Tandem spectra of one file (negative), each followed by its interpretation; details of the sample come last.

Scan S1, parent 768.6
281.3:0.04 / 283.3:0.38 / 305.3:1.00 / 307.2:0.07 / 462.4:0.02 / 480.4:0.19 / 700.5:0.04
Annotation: Best ion formula, uncertain: C43H79NO8P-. Elutes at 5547 s. Collision energy 35.

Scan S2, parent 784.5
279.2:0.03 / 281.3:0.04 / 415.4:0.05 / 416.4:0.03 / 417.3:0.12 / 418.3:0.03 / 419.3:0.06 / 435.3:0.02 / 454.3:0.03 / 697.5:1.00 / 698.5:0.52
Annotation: Best ion formula, uncertain: C42H75NO10P-. A better scan would help confirm this. Elutes at 5531 s. Collision energy 35.

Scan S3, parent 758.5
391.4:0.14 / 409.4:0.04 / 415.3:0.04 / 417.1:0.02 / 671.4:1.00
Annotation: Tentatively the lipid PE 34:3 (C39H72NO8P, [M+HCOO]-). Elutes at 5254 s. Collision energy 35.

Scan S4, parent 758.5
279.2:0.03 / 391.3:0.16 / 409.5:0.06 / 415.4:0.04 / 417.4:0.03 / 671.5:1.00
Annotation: Best ion formula, uncertain: C40H73NO10P-. Elutes at 5408 s. Collision energy 35.

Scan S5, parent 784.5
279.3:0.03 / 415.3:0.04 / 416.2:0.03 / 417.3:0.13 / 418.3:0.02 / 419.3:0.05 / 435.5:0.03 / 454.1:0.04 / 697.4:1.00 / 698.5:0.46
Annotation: Best ion formula, uncertain: C42H75NO10P-. A better scan would help confirm this. Elutes at 5417 s. Collision energy 35.

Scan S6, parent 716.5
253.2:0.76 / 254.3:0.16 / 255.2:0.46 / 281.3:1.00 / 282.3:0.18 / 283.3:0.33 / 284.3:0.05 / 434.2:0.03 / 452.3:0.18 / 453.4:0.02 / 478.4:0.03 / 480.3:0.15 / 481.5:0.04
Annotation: Best ion formula, uncertain: C39H75NO8P-. Elutes at 5276 s. Collision energy 35.

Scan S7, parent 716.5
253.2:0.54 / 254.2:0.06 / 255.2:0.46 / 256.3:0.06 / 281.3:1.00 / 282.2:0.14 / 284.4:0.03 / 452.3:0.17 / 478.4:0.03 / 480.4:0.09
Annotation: Ion formula C39H75NO8P-; adduct and structure open. Elutes at 5116 s. Collision energy 35.

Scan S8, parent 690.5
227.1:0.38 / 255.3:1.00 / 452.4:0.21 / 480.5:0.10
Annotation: Best ion formula, uncertain: C37H73NO8P-. A better scan would help confirm this. Elutes at 5108 s. Collision energy 35.

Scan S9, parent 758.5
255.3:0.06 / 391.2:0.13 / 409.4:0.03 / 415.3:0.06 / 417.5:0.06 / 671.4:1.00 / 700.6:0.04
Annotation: Best ion formula, uncertain: C38H74NNaO10P-. Another ion of the same compound would help confirm this. Elutes at 5100 s. Collision energy 35.

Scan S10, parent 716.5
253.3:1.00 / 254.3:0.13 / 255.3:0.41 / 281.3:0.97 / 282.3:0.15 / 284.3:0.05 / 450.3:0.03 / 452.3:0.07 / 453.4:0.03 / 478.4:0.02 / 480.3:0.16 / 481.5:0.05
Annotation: Best ion formula, uncertain: C39H75NO8P-. Elutes at 5422 s. Collision energy 35.

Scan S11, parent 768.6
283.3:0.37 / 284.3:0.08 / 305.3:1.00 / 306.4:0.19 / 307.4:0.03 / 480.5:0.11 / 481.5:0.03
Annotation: Best ion formula, uncertain: C43H79NO8P-. A better scan would help confirm this. Elutes at 5177 s. Collision energy 35.

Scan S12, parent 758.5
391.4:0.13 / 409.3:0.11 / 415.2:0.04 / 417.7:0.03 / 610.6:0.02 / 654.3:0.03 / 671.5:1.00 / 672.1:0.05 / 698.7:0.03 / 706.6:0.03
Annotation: Best ion formula, uncertain: C40H73NO10P-. Elutes at 5178 s. Collision energy 35.

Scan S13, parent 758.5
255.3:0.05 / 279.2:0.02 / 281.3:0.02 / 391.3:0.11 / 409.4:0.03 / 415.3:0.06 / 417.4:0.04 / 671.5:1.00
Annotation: Best ion formula, uncertain: C40H73NO10P-. Elutes at 5314 s. Collision energy 35.

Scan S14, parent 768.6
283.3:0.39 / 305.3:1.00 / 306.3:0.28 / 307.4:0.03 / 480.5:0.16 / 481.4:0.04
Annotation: C43H79NO8P-; most likely C43H80NO8P as [M-H]-. No structure assigned. A better scan would help confirm this. Elutes at 5120 s. Collision energy 35.

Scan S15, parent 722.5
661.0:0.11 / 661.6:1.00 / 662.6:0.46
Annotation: Best ion formula, uncertain: C42H77NO6P-. Another ion of the same compound would help confirm this. Elutes at 5547 s. Collision energy 35.

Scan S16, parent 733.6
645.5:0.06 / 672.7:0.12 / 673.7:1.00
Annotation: Best ion formula, uncertain: C39H78N2O8P-. Elutes at 5279 s. Collision energy 35.

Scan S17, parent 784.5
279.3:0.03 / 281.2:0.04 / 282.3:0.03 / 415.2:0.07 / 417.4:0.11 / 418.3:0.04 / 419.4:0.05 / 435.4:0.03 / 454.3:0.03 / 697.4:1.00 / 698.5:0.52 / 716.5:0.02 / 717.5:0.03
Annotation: Best ion formula, uncertain: C42H75NO10P-. A better scan would help confirm this. Elutes at 5388 s. Collision energy 35.

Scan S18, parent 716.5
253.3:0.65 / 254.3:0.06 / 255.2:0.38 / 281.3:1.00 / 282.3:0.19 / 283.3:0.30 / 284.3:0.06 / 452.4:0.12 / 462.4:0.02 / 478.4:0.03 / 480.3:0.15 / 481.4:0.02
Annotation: Best ion formula, uncertain: C39H75NO8P-. Elutes at 5256 s. Collision energy 35.

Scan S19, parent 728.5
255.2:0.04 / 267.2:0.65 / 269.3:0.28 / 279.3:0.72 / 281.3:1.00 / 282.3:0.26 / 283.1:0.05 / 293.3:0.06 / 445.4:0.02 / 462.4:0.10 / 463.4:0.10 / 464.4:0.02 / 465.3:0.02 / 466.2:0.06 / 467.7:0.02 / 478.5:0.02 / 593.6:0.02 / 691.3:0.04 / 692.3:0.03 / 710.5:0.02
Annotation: Best ion formula, uncertain: C40H75NO8P-. Elutes at 5631 s. Collision energy 35.

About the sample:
Listed for the study as a whole: food metagenome, blank sample
Acquired on: LTQ-FT (Thermo Fisher Scientific)
Sample metadata: food: Cheeses (processed); organism: food metagenome
Dataset: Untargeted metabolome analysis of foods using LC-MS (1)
